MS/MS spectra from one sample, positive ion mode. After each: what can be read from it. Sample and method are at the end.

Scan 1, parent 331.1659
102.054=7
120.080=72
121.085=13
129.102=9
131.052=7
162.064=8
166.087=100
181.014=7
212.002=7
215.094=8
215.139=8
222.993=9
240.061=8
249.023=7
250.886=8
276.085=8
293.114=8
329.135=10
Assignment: Tentative composition C18H23N2O4+. This ion alone may not settle the call. Retention 0.7 min.

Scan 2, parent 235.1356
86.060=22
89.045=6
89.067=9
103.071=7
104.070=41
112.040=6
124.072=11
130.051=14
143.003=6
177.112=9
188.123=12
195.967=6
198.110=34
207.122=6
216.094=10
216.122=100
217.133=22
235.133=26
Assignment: No annotation. Retention 1.8 min.

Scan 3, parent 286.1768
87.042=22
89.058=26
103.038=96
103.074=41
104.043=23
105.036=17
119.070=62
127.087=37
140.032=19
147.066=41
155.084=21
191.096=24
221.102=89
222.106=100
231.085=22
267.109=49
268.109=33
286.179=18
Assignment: Tentative composition C13H24N3O4+. The call may need more than this one scan. Retention 1.8 min.

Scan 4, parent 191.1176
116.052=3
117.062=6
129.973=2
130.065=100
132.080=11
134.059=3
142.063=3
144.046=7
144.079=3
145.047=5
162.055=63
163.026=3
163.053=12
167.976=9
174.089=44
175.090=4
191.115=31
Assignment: Ion formula C11H15N2O+; adduct and structure open. This scan alone may not settle the call. Retention 1.9 min.

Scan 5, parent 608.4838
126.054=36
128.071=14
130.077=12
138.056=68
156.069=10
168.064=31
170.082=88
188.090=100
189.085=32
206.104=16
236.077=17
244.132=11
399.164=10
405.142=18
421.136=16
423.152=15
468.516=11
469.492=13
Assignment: By mass alone: 138.056 C7H8NO2+, 128.071 C6H10NO2+. Retention 2.1 min.

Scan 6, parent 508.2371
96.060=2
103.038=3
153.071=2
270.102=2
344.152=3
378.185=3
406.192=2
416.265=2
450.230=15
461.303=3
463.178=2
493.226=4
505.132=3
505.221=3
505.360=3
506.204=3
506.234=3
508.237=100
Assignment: Mass differences fit C2H7N to 463.178. By mass alone: 103.038 C4H7O3+. Retention 2.7 min.

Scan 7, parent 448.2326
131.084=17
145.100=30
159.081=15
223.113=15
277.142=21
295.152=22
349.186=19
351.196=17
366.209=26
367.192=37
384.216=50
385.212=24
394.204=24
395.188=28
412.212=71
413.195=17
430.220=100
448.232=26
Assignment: C24H34NO7+; most likely C24H33NO7 as [M+H]+. No structure assigned. Retention 3.6 min.
Assigned peaks: 448.232: C24H34NO7+ (precursor); 430.220: C24H32NO6+ (loss of H2O); 413.195: C24H29O6+ (loss of H2O + NH3); 412.212: C24H30NO5+ (loss of 2 H2O); 384.216: C23H30NO4+ (loss of CH2O2 + H2O); 367.192: C23H27O4+ (loss of CH7NO3); 351.196: C23H27O3+ (loss of CH7NO4); 349.186: C19H27NO5+•; 295.152: C16H23O5+; 277.142: C16H21O4+; 145.100: C11H13+; 131.084: C10H11+

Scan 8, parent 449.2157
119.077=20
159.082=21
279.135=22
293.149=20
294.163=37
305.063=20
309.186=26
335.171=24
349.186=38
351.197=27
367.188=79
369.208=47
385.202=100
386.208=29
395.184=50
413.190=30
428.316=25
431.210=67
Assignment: Tentative composition C24H33O8+. Retention 3.8 min.

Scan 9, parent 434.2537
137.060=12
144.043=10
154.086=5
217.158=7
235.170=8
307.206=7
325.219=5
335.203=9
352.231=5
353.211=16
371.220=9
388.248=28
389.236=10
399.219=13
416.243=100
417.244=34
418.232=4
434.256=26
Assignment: Tentative composition C24H36NO6+. Retention 4.1 min.
Assigned peaks: 434.256: C24H36NO6+ (precursor); 416.243: C24H34NO5+ (loss of H2O); 388.248: C23H34NO4+ (loss of CH2O2); 371.220: C23H31O4+ (loss of CH5NO2); 353.211: C23H29O3+ (loss of CH7NO3); 307.206: C22H27O+; 235.170: C15H23O2+; 217.158: C15H21O+; 154.086: C8H12NO2+; 144.043: C9H6NO+; 137.060: C8H9O2+

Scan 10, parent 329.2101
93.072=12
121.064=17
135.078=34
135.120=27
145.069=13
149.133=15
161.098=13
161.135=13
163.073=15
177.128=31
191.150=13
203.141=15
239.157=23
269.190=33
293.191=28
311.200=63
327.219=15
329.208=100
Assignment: Ion formula C21H29O3+; adduct and structure open. Retention 4.5 min.

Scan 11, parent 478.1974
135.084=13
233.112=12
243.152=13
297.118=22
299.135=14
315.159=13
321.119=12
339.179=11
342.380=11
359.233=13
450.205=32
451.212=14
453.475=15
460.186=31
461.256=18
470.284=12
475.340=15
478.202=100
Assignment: Candidate ion formulas, none certain: C21H33N3NaO6S+ 0.10. Mass differences fit H2O to 460.186. Retention 4.7 min.

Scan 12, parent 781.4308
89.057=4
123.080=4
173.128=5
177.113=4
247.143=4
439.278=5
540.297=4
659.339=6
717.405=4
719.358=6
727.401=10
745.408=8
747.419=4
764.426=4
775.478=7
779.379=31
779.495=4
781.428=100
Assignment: Mass differences fit 2 H2O to 745.408, 3 H2O to 727.401. Retention 5.9 min.

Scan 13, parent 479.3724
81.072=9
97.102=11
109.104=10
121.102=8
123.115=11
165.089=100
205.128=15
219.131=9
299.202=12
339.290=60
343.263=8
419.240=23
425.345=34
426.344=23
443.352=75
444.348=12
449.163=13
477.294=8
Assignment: Ion formula C29H51O5+; adduct and structure open. This scan alone may not settle the call. Retention 6.0 min.

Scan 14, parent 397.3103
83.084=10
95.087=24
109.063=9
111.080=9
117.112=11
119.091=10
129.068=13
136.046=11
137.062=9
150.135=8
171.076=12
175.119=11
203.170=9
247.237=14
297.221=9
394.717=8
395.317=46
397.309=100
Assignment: Tentative composition C27H41O2+. Retention 8.2 min.

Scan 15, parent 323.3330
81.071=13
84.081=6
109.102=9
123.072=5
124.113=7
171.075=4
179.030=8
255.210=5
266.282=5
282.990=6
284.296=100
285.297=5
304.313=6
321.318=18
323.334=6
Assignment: By mass alone: 84.081 C5H10N+, 81.071 C6H9+. Retention 8.4 min.

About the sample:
Organism: Homo sapiens
Mass spectrometer: maXis
Study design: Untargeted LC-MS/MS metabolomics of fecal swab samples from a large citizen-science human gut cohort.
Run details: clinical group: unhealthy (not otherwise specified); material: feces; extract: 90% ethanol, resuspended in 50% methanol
Title: AmericanGut3K dataset
MassIVE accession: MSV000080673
